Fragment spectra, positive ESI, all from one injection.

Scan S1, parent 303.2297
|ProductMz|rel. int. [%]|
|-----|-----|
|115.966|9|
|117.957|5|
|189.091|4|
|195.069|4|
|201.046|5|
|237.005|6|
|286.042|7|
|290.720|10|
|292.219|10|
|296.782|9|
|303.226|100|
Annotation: Composition C18H32NaO2+; not identified further. Another ion of the same compound would help confirm this. RT = 576 s

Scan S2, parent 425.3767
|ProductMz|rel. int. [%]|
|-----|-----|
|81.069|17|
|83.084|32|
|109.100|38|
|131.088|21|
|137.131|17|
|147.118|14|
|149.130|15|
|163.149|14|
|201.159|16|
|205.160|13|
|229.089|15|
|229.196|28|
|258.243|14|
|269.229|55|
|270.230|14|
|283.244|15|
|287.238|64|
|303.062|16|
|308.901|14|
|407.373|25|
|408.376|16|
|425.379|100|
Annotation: Best ion formula, uncertain: C30H49O+. RT = 580 s

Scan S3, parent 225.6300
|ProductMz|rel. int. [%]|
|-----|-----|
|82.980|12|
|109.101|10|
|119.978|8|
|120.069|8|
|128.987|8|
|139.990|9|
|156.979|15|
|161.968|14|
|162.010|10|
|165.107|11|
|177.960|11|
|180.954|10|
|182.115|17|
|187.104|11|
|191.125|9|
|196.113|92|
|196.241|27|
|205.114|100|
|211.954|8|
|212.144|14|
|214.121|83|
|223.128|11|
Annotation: Not annotated. RT = 584 s

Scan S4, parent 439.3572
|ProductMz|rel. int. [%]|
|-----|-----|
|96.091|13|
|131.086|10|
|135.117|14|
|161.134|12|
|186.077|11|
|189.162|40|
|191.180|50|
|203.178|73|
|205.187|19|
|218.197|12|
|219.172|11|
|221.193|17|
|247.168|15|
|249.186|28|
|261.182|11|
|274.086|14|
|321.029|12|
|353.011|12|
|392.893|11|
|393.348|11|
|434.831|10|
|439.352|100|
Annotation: Composition C30H47O2+; not identified further. RT = 586 s

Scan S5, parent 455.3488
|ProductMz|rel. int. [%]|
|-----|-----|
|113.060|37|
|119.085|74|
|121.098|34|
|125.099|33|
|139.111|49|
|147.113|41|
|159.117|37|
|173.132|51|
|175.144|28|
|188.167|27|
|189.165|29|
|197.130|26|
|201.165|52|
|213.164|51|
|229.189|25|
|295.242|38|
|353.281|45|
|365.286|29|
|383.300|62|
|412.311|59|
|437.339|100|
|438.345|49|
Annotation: Precursor loses H2O to 437.339. Low-mass fragments fit 173.132 C13H17+. RT = 595 s

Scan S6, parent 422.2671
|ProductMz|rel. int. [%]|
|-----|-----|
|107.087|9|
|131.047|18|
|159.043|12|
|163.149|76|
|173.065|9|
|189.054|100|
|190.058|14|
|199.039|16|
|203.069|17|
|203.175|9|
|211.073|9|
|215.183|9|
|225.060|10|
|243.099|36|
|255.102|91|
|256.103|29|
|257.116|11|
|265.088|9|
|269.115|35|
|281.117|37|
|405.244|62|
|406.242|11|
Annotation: Low-mass fragments fit 163.149 C12H19+. Tentative formulas, best first: C27H36NO3+, score 0.46. RT = 598 s

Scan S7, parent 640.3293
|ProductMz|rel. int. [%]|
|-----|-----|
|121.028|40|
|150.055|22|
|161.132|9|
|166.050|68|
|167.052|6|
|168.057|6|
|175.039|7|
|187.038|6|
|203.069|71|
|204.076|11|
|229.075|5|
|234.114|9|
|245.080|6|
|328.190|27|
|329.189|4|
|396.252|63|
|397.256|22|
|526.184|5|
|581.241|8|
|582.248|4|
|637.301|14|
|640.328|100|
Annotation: Low-mass fragments fit 161.132 C12H17+. Tentative formulas, best first: C36H50NO7S+, score 0.14. RT = 602 s

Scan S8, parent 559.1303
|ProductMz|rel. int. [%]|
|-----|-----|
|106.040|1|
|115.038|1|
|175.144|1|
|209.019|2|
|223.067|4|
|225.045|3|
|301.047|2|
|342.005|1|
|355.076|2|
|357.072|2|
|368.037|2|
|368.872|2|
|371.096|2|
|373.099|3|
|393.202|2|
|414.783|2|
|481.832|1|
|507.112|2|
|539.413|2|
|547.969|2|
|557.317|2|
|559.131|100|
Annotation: Tentative formulas, best first: C27H29O9P2+, score 0.11. RT = 613 s

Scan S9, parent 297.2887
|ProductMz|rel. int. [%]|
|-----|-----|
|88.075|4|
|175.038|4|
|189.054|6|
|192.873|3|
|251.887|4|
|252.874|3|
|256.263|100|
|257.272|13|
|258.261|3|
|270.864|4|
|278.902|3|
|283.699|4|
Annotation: Best ion formula, uncertain: C18H37N2O+. This scan alone may not settle the call. (p = 0.69). RT = 638 s.
Peaks:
  m/z 88.075 C4H10NO+
  m/z 256.263 C16H34NO+ (C2H3N lost)

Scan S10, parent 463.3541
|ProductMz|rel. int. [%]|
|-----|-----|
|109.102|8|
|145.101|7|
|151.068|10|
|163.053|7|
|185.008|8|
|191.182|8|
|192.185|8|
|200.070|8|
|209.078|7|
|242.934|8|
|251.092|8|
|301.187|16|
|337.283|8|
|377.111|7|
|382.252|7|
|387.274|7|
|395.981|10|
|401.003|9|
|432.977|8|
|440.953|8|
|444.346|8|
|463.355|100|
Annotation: Best ion formula, uncertain: C30H48NaO2+. Another ion of the same compound would help confirm this. RT = 648 s

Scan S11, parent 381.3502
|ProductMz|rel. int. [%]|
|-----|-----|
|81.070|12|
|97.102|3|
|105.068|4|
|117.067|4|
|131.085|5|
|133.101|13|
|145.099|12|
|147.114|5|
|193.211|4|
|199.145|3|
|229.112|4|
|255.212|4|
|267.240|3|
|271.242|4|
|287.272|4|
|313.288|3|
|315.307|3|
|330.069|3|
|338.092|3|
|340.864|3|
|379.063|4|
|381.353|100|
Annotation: Best ion formula, uncertain: C28H45+. This scan alone may not settle the call. RT = 656 s

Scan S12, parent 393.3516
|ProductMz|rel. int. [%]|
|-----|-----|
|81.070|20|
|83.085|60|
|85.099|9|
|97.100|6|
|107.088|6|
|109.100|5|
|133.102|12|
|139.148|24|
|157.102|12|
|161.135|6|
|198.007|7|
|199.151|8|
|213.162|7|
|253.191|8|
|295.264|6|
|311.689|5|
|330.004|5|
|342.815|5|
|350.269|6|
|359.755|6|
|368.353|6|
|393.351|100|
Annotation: Tentative formulas, best first: C29H45+, score 0.64. Assuming C29H45+: peaks explained: 213.162 C16H21+, 139.148 C10H19+, 133.102 C10H13+, 109.100 C8H13+, 97.100 C7H13+, 83.085 C6H11+, 81.070 C6H9+. RT = 668 s

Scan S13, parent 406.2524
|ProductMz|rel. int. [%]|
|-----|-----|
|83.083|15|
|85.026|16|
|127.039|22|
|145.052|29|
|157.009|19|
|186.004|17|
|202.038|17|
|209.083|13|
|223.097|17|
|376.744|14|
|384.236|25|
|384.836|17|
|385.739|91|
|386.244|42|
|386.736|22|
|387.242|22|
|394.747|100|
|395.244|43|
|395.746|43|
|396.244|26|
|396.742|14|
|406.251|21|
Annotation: Precursor loses HF to 386.244. RT = 700 s

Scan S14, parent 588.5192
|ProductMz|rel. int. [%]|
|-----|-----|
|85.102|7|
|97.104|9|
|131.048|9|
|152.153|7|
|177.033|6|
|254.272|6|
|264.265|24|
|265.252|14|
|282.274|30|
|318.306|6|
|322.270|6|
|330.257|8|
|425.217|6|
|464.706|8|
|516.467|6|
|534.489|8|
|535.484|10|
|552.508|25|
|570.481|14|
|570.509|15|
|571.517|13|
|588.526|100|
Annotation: Precursor loses H2O to 570.509, 3 H2O to 534.489. Low-mass fragments fit 85.102 C6H13+. RT = 716 s

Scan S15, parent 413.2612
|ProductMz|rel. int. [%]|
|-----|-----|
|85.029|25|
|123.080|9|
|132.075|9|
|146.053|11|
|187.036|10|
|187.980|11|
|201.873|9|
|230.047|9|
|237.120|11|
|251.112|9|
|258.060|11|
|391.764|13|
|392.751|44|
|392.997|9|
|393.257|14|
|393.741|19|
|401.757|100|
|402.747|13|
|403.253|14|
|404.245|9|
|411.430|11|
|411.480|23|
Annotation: Low-mass fragments fit 85.029 C4H5O2+. RT = 721 s

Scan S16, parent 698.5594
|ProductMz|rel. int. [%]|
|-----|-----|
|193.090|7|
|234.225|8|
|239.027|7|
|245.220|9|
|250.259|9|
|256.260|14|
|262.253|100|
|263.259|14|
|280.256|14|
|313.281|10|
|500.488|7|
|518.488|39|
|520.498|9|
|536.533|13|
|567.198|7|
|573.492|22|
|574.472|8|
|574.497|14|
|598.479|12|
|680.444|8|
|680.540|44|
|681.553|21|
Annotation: A weak lead: HexCer 34:2;O2, C40H75NO8, [M+H]+. (p = 0.58). RT = 723 s.
Peaks:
  m/z 262.253 C18H32N+
  m/z 518.488 C34H64NO2+
  m/z 536.533 C35H70NO2+
  m/z 574.497 C33H68NO6+
  m/z 598.479 C38H64NO4+
  m/z 680.540 C40H74NO7+ (H2O lost)

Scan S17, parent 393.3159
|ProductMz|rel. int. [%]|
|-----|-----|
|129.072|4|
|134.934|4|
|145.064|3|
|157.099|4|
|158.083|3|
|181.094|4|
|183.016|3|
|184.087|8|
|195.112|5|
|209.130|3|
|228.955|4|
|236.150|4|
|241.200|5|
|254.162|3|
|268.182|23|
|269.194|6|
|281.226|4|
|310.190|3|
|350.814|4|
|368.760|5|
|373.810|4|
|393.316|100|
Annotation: Tentative formulas, best first: C28H41O+, score 0.20. RT = 740 s

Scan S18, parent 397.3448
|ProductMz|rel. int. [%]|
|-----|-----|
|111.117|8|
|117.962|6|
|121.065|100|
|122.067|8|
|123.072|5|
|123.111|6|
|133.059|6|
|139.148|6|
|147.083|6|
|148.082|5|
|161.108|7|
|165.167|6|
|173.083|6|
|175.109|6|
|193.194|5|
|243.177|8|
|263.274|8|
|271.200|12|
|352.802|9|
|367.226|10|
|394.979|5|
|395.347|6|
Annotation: Low-mass fragments fit 139.148 C10H19+, 111.117 C8H15+. Tentative formulas, best first: C28H45O+, score 0.22; C23H45N2O3+, score 0.11. RT = 757 s

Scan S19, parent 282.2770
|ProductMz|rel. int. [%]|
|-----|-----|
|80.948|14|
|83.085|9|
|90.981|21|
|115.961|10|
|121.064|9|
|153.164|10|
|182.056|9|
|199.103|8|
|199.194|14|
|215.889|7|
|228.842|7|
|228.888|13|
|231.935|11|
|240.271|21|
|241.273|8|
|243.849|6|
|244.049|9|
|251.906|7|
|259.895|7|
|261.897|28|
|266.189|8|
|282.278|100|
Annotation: Best ion formula, uncertain: C18H36NO+. This scan alone may not settle the call. RT = 766 s

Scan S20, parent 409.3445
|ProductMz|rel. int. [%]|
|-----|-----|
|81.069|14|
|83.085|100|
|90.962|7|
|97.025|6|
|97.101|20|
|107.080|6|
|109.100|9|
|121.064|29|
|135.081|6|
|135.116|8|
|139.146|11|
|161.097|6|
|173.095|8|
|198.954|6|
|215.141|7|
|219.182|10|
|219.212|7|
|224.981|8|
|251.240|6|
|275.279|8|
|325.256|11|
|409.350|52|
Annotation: Low-mass fragments fit 135.116 C10H15+, 107.080 C3H11N2O2+, 97.101 C7H13+, 83.085 C6H11+, 81.069 C6H9+. Tentative formulas, best first: C29H45O+, score 0.44; C24H45N2O3+, score 0.13. RT = 767 s

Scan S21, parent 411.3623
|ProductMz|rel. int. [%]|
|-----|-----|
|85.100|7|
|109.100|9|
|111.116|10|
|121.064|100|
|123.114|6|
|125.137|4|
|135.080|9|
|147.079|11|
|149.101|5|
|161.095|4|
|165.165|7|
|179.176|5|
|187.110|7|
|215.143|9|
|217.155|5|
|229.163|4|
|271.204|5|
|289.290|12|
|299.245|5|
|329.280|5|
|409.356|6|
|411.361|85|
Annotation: Best ion formula, uncertain: C29H47O+. (p = 0.81). RT = 780 s.
Peaks:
  m/z 85.100 C6H13+
  m/z 109.100 C8H13+
  m/z 111.116 C8H15+
  m/z 121.064 C8H9O+
  m/z 135.080 C9H11O+
  m/z 147.079 C10H11O+
  m/z 161.095 C11H13O+
  m/z 187.110 C13H15O+
  m/z 215.143 C15H19O+
  m/z 271.204 C19H27O+
  m/z 289.290 C21H37+
  m/z 329.280 C23H37O+ (C6H10 lost)

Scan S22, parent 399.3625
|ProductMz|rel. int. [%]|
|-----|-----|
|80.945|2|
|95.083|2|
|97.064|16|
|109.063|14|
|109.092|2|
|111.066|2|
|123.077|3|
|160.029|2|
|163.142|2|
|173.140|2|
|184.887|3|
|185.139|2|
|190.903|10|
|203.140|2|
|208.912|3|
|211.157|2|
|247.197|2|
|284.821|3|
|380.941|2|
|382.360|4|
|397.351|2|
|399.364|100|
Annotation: Best ion formula, uncertain: C28H47O+. RT = 791 s

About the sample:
Sample origin: Citrus sinensis
Instrument: maXis 4G
Preparation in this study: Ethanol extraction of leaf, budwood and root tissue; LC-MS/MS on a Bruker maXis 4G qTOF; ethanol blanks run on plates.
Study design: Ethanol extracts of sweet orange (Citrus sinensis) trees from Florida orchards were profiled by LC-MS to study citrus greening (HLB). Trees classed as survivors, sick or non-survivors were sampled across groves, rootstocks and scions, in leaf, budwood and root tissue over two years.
Setting: orchard grove
Extract: ethanol
Strain: Ruby Red scion
Health: Sick
Genotype: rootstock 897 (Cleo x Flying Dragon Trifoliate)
Disease rating: 4.5
Material: Roots
Study: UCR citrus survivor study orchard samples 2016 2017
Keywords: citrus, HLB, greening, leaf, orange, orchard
